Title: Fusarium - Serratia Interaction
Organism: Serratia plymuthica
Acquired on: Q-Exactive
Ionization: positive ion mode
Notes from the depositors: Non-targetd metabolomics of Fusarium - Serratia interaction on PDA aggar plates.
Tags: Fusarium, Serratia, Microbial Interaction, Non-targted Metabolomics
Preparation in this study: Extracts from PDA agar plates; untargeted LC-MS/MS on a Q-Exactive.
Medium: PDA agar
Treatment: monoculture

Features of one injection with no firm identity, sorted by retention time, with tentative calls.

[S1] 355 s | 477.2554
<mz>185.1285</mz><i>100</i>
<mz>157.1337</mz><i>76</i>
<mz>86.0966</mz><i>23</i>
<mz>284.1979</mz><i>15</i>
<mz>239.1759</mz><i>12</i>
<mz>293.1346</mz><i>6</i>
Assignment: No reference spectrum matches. Formula candidates: C20H37N4O9+ (97% of fragment height). Low-mass fragments fit 157.1337 C8H17N2O+, 86.0966 C5H12N+. Possible markers: 86.0966 (leucine or isoleucine immonium).

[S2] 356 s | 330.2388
<mz>185.1650</mz><i>100</i> C10H21N2O+
<mz>86.0965</mz><i>96</i> C5H12N+
<mz>213.1600</mz><i>41</i> C11H21N2O2+
<mz>217.1554</mz><i>9</i> C10H21N2O3+
<mz>231.1705</mz><i>7</i> C11H23N2O3+
<mz>312.1097</mz><i>3</i>
<mz>288.9770</mz><i>3</i>
Assignment: [M+H]+ of C16H31N3O4; a weak lead is Ile-Val-Val, CCC(C)C(N)C(=O)NC(C(=O)NC(C(=O)O)C(C)C)C(C)C or something close to it. Class: Polypeptides.
Structure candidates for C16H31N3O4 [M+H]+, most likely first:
  Ile-Val-Val, CCC(C)C(N)C(=O)NC(C(=O)NC(C(=O)O)C(C)C)C(C)C: 0.22
  Leu-Val-Val, CC(C)CC(N)C(=O)NC(C(=O)NC(C(=O)O)C(C)C)C(C)C: 0.19
  Val-Leu-Val, CC(C)CC(NC(=O)C(N)C(C)C)C(=O)NC(C(=O)O)C(C)C: 0.03
  not listed: 0.56

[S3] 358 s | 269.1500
<mz>269.1498</mz><i>100</i> C13H21N2O4+ (precursor)
<mz>223.1443</mz><i>26</i> C12H19N2O2+
<mz>197.0921</mz><i>17</i> C9H13N2O3+
<mz>128.0706</mz><i>10</i> C6H10NO2+
<mz>138.0550</mz><i>9</i> C7H8NO2+
<mz>177.0225</mz><i>9</i>
<mz>223.0289</mz><i>7</i>
<mz>140.0705</mz><i>5</i> C7H10NO2+
<mz>195.0328</mz><i>4</i>
<mz>241.0380</mz><i>4</i>
<mz>84.0809</mz><i>3</i> C5H10N+
<mz>169.0975</mz><i>3</i> C8H13N2O2+
<mz>251.0230</mz><i>2</i>
<mz>205.0980</mz><i>1</i> C11H13N2O2+
<mz>206.1176</mz><i>1</i> C12H16NO2+
<mz>223.1095</mz><i>1</i>
<mz>154.0738</mz><i>1</i>
<mz>225.1232</mz><i>1</i>
Assignment: Likely formula C13H20N2O4 ([M+H]+, ion C13H21N2O4+). Class: Carboxylic acids and derivatives.

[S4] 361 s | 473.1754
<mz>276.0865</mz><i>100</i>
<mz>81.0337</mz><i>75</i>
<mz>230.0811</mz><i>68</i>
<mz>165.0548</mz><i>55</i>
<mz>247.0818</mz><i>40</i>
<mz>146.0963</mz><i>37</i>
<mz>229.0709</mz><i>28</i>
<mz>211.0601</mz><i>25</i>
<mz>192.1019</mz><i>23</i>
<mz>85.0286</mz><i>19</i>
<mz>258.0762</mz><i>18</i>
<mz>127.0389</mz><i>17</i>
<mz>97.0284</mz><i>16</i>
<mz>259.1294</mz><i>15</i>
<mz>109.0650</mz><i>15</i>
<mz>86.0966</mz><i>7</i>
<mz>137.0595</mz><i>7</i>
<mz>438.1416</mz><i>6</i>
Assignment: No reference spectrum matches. Formula candidates: C20H29N2O11+ (100% of fragment height). If C20H29N2O11+: fragment formulas: 438.1416 C20H24NO10+, 276.0865 C14H14NO5+, 259.1294 C11H19N2O5+, 258.0762 C14H12NO4+, 247.0818 C10H15O7+, 230.0811 C13H12NO3+, 229.0709 C10H13O6+, 211.0601 C10H11O5+, 192.1019 C11H14NO2+, 165.0548 C9H9O3+, 146.0963 C10H12N+, 137.0595 C8H9O2+, 127.0389 C6H7O3+, 109.0650 C7H9O+, 97.0284 C5H5O2+, 86.0966 C5H12N+, 85.0286 C4H5O2+, 81.0337 C5H5O+.

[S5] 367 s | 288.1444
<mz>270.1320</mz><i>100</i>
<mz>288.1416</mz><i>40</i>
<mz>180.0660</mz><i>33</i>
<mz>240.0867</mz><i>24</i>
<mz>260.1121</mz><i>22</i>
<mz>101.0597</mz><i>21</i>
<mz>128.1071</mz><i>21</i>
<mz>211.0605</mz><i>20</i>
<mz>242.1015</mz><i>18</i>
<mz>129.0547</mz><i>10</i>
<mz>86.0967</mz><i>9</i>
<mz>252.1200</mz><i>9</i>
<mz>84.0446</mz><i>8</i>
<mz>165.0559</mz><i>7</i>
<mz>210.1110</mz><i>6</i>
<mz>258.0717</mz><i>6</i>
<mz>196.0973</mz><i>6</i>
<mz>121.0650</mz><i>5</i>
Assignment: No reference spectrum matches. No confident formula. Precursor loses C2H4 to 260.1121, C2H6O to 242.1015. Low-mass fragments fit 129.0547 C6H9O3+, 128.1071 C7H14NO+, 86.0967 C5H12N+, 84.0446 C4H6NO+.

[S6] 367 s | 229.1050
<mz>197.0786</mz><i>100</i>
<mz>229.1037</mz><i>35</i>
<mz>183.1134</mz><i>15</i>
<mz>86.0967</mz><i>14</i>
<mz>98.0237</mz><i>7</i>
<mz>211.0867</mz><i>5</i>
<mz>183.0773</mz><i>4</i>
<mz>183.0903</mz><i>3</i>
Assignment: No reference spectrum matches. No confident formula. Precursor loses CH4O to 197.0786. Low-mass fragments fit 86.0967 C5H12N+.

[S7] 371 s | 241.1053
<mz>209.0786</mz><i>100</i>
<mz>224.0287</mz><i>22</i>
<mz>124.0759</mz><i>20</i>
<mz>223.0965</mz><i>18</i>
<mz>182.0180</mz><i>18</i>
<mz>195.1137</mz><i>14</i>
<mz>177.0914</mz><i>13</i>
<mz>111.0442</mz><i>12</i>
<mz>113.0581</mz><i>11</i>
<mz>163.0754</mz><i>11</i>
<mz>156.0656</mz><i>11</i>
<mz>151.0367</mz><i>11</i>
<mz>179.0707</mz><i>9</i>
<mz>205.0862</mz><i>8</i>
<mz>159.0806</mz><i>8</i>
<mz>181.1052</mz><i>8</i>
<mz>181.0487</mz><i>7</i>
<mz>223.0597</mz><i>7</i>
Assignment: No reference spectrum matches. No confident formula. Precursor loses CH4O to 209.0786. Low-mass fragments fit 124.0759 C7H10NO+, 111.0442 C6H7O2+.

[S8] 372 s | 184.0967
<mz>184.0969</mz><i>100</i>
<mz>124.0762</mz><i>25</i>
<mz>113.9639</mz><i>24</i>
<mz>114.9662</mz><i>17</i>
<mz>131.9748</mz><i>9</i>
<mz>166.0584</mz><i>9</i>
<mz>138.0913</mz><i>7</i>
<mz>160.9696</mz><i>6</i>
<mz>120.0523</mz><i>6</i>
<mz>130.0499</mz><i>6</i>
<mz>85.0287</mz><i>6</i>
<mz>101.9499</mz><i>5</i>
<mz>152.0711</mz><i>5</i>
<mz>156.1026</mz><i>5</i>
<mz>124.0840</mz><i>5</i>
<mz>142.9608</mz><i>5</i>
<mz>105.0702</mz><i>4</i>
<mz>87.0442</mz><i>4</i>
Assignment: Tentative composition C9H14NO3+.

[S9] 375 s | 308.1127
<mz>308.1124</mz><i>100</i> C15H18NO6+ (precursor)
<mz>262.1436</mz><i>69</i>
<mz>144.0655</mz><i>34</i> C6H10NO3+
<mz>230.0826</mz><i>28</i> C13H12NO3+
<mz>120.0808</mz><i>28</i> C8H10N+
<mz>123.0441</mz><i>25</i> C7H7O2+
<mz>165.0547</mz><i>19</i> C9H9O3+
<mz>147.0439</mz><i>18</i> C9H7O2+
<mz>111.0439</mz><i>16</i> C6H7O2+
<mz>170.0961</mz><i>16</i> C12H12N+
<mz>119.0491</mz><i>15</i> C8H7O+
<mz>230.1211</mz><i>13</i>
<mz>132.0806</mz><i>12</i> C9H10N+
<mz>166.0862</mz><i>11</i> C9H12NO2+
<mz>178.0866</mz><i>9</i> C10H12NO2+
<mz>107.0492</mz><i>9</i> C7H7O+
<mz>101.0595</mz><i>9</i> C5H9O2+
<mz>276.1228</mz><i>9</i>
Assignment: Likely formula C15H17NO6 ([M+H]+, ion C15H18NO6+).
Structure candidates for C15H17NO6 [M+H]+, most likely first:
  COC(=O)C1CC(=O)N(C(Cc2ccc(O)cc2)C(=O)O)C1: 0.19
  O=C(O)CC=CCC(=O)NC(Cc1ccc(O)cc1)C(=O)O (in silico): 0.04
  not listed: 0.77

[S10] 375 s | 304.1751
<mz>131.0703</mz><i>100</i> C6H11O3+
<mz>113.0596</mz><i>27</i> C6H9O2+
<mz>258.0759</mz><i>23</i>
<mz>259.1174</mz><i>22</i> C12H19O6+
<mz>223.0968</mz><i>15</i> C12H15O4+
<mz>304.1744</mz><i>10</i> C14H26NO6+ (precursor)
<mz>241.1068</mz><i>7</i> C12H17O5+
<mz>95.0493</mz><i>7</i> C6H7O+
<mz>144.0803</mz><i>5</i>
<mz>241.0493</mz><i>4</i>
<mz>85.0650</mz><i>4</i> C5H9O+
<mz>244.1176</mz><i>4</i>
<mz>205.0860</mz><i>3</i>
<mz>83.0493</mz><i>3</i>
Assignment: Likely formula C14H22O6 ([M+NH4]+, ion C14H26NO6+).

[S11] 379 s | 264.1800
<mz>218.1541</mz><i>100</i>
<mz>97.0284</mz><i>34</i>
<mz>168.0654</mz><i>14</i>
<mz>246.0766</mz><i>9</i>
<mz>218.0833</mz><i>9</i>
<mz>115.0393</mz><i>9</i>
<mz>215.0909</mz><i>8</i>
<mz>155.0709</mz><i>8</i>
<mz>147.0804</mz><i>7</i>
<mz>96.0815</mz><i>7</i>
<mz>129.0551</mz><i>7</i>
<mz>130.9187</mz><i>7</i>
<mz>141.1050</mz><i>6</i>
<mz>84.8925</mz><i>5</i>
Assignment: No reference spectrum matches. No confident formula. Low-mass fragments fit 96.0815 C6H10N+.

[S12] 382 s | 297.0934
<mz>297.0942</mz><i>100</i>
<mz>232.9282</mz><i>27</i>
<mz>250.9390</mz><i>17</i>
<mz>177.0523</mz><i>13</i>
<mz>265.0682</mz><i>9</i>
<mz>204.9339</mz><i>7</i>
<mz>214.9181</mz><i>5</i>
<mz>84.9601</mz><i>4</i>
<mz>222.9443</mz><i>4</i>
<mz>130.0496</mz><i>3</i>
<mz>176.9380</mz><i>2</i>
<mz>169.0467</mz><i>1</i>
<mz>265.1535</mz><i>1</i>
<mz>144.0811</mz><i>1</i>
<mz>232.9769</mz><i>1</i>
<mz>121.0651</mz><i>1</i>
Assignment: Likely inorganic or metal-containing ion.

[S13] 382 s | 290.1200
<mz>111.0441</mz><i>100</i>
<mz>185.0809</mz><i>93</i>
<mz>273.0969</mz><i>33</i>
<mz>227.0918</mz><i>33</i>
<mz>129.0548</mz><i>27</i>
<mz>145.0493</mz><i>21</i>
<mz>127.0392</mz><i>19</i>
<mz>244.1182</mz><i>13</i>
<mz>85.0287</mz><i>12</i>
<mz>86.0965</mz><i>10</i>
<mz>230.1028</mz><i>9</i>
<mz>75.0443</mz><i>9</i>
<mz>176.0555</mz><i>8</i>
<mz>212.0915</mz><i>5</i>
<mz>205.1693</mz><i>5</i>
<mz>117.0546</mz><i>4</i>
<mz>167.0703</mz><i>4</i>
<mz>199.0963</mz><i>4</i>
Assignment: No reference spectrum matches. No confident formula. Low-mass fragments fit 86.0965 C5H12N+, 85.0287 C4H5O2+, 75.0443 C3H7O2+.

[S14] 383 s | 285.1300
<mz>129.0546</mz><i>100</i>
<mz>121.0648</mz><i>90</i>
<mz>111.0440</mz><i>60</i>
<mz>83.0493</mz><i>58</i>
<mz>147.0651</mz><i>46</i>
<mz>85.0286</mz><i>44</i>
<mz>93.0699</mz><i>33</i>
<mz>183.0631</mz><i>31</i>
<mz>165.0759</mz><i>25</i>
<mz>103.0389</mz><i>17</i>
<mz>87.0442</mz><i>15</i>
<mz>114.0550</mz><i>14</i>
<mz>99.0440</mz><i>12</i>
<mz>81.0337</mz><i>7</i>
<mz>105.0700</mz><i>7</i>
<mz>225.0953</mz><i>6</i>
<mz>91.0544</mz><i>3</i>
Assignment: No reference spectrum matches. Formula candidates: C9H21N2O8+ (88% of fragment height). Low-mass fragments fit 105.0700 C8H9+, 103.0389 C4H7O3+, 93.0699 C7H9+, 87.0442 C4H7O2+, 85.0286 C4H5O2+, 83.0493 C5H7O+, 81.0337 C5H5O+.

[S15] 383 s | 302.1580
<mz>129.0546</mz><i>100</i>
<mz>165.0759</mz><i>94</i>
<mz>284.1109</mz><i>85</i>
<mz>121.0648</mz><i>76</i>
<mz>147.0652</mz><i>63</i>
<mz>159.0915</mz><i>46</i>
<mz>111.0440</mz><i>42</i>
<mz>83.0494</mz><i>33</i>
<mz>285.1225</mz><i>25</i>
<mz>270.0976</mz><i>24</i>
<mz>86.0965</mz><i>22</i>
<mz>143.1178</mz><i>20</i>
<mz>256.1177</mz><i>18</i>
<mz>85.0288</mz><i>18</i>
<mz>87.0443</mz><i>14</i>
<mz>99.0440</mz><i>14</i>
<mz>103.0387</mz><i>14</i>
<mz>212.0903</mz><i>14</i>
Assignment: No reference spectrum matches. No confident formula. Low-mass fragments fit 159.0915 C10H11N2+, 103.0387 C4H7O3+, 87.0443 C4H7O2+, 86.0965 C5H12N+, 85.0288 C4H5O2+, 83.0494 C5H7O+. Possible markers: 159.0915 (tryptophan immonium), 86.0965 (leucine or isoleucine immonium).

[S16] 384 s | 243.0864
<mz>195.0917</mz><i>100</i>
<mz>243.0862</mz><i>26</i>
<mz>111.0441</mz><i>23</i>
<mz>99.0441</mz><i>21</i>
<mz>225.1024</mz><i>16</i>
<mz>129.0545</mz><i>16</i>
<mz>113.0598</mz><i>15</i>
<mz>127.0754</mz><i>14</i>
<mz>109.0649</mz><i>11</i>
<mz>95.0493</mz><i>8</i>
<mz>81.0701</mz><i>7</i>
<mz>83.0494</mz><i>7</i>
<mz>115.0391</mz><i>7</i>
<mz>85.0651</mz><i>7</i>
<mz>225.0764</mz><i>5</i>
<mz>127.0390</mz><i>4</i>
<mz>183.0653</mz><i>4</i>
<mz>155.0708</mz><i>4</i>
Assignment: Ion formula C11H15O6+; adduct and structure open.

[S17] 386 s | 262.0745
<mz>244.0638</mz><i>100</i> C10H14NO4S+
<mz>173.0445</mz><i>85</i> C7H9O5+
<mz>155.0340</mz><i>64</i> C7H7O4+
<mz>184.0428</mz><i>55</i> C8H10NO2S+
<mz>198.0583</mz><i>50</i> C9H12NO2S+
<mz>158.0272</mz><i>19</i> C6H8NO2S+
<mz>123.0077</mz><i>17</i>
<mz>127.0388</mz><i>13</i> C6H7O3+
<mz>138.0372</mz><i>12</i> C7H8NS+
<mz>168.0654</mz><i>12</i> C8H10NO3+
<mz>214.0709</mz><i>12</i> C9H12NO5+
<mz>216.0690</mz><i>11</i> C9H14NO3S+
<mz>141.0183</mz><i>11</i> C6H5O4+
<mz>227.0916</mz><i>9</i>
<mz>112.0216</mz><i>8</i> C5H6NS+
<mz>245.1023</mz><i>8</i>
<mz>262.0744</mz><i>6</i> C10H16NO5S+ (precursor)
<mz>99.0440</mz><i>5</i> C5H7O2+
Assignment: Likely formula C10H15NO5S ([M+H]+, ion C10H16NO5S+).

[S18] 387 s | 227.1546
<mz>105.0700</mz><i>100</i> C8H9+
<mz>227.1545</mz><i>54</i> C15H19N2+ (precursor)
<mz>181.0497</mz><i>15</i>
<mz>199.0864</mz><i>11</i>
<mz>90.9767</mz><i>4</i>
<mz>111.0440</mz><i>3</i>
<mz>99.0441</mz><i>3</i>
Assignment: Ion formula C15H19N2+; adduct and structure open.
Structure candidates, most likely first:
  4-(dimethylamino)-1-[(3-methylphenyl)methyl]pyridin-1-ium, Cc1cccc(C[n+]2ccc(N(C)C)cc2)c1 as [M]+: 0.30
  Cc1ccccc1C[n+]1ccc(N(C)C)cc1 as [M]+: 0.06
  1,3-diphenylpropane-1,3-diamine, NC(CC(N)c1ccccc1)c1ccccc1 as [M+H]+: 0.05
  not listed: 0.59

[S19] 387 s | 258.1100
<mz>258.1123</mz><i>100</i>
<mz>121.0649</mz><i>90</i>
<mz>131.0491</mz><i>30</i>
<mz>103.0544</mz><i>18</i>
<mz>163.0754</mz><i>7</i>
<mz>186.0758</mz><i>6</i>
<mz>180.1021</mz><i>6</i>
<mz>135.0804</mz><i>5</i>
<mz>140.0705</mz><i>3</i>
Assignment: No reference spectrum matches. Formula candidates: C8H21NO6P+ (78% of fragment height). Low-mass fragments fit 121.0649 C8H9O+, 103.0544 C8H7+.

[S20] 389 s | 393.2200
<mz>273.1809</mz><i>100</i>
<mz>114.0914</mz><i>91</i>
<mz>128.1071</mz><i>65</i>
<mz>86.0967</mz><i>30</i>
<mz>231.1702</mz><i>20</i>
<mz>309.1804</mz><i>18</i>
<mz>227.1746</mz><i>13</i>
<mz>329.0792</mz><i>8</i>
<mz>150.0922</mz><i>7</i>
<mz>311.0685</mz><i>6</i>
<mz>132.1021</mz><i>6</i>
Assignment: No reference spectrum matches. No confident formula. Low-mass fragments fit 150.0922 C9H12NO+, 132.1021 C6H14NO2+, 128.1071 C7H14NO+, 114.0914 C6H12NO+, 86.0967 C5H12N+. Possible markers: 86.0967 (leucine or isoleucine immonium).

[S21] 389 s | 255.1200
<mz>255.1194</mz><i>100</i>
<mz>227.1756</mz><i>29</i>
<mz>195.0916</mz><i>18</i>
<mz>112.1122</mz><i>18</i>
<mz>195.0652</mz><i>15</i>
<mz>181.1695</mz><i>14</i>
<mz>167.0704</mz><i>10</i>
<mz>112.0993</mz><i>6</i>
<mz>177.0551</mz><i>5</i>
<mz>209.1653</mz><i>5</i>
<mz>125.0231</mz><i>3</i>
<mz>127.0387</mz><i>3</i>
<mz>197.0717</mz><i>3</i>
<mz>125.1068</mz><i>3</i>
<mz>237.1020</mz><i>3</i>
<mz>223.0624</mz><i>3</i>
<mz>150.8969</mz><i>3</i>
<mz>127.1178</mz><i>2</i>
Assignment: Tentative composition C11H20NaO5+. This ion alone may not settle the call.

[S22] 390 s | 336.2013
<mz>102.0550</mz><i>100</i> C4H8NO2+
<mz>88.0394</mz><i>93</i> C3H6NO2+
<mz>313.1067</mz><i>59</i>
<mz>158.1177</mz><i>45</i> C8H16NO2+
<mz>216.1596</mz><i>38</i> C11H22NO3+
<mz>84.9598</mz><i>35</i>
<mz>318.1913</mz><i>32</i> C15H28NO6+
<mz>144.1019</mz><i>29</i> C7H14NO2+
<mz>331.1168</mz><i>23</i>
<mz>200.1279</mz><i>18</i> C10H18NO3+
<mz>285.1116</mz><i>16</i>
<mz>198.1487</mz><i>15</i> C11H20NO2+
<mz>308.1609</mz><i>14</i>
<mz>130.1226</mz><i>13</i> C7H16NO+
<mz>246.1329</mz><i>12</i> C11H20NO5+
<mz>160.0973</mz><i>12</i> C7H14NO3+
<mz>120.0806</mz><i>9</i> C8H10N+
<mz>303.1234</mz><i>9</i>
Assignment: Tentative composition C15H30NO7+.

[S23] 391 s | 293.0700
<mz>293.0685</mz><i>100</i> C14H14ClN2O3+ (precursor)
<mz>245.0476</mz><i>28</i> C13H10ClN2O+
<mz>275.0577</mz><i>13</i> C14H12ClN2O2+
<mz>229.0531</mz><i>10</i> C13H10ClN2+
<mz>216.0459</mz><i>7</i> C12H9ClN2+•
<mz>136.0756</mz><i>6</i> C8H10NO+
<mz>232.0399</mz><i>5</i> C12H9ClN2O+•
<mz>257.0475</mz><i>4</i> C14H10ClN2O+
<mz>252.0614</mz><i>2</i>
<mz>233.0920</mz><i>2</i> C12H13N2O3+
<mz>231.0320</mz><i>2</i> C12H8ClN2O+
<mz>211.1162</mz><i>1</i>
<mz>98.0235</mz><i>1</i>
<mz>228.2907</mz><i>1</i>
Assignment: Likely formula C14H13ClN2O3 ([M+H]+, ion C14H14ClN2O3+).

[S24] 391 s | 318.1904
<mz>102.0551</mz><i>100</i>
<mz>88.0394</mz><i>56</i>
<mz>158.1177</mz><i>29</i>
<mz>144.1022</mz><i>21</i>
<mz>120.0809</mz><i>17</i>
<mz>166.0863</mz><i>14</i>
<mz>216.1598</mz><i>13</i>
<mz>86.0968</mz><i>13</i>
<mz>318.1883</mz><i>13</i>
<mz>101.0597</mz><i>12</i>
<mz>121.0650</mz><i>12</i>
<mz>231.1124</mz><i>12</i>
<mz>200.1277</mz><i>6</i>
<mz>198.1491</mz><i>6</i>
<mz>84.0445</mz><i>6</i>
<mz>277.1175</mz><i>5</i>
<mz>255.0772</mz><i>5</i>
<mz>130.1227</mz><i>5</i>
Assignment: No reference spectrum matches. Formula candidates: C15H28NO6+ (84% of fragment height). Low-mass fragments fit 158.1177 C8H16NO2+, 144.1022 C7H14NO2+, 121.0650 C8H9O+, 120.0809 C8H10N+, 102.0551 C4H8NO2+, 88.0394 C3H6NO2+, 86.0968 C5H12N+, 84.0445 C4H6NO+. Possible markers: 120.0809 (phenylalanine immonium).

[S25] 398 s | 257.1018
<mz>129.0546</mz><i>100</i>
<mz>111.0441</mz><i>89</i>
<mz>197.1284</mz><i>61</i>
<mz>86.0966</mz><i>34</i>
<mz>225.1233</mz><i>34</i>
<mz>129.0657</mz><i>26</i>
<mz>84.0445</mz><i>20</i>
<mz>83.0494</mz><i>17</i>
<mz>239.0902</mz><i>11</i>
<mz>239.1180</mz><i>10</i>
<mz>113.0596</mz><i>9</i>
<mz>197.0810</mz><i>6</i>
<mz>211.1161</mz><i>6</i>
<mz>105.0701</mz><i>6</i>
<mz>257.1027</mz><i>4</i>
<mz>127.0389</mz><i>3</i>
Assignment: Possibly a dimer of the ion at 129.0546. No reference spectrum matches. No confident formula. Precursor loses H2O to 239.0902, C6H10O4 to 111.0441. Low-mass fragments fit 129.0657 C5H9N2O2+, 111.0441 C6H7O2+, 105.0701 C8H9+, 86.0966 C5H12N+, 84.0445 C4H6NO+, 83.0494 C5H7O+. Possible markers: 86.0966 (leucine or isoleucine immonium), 84.0445 (glutamate or glutamine fragment).
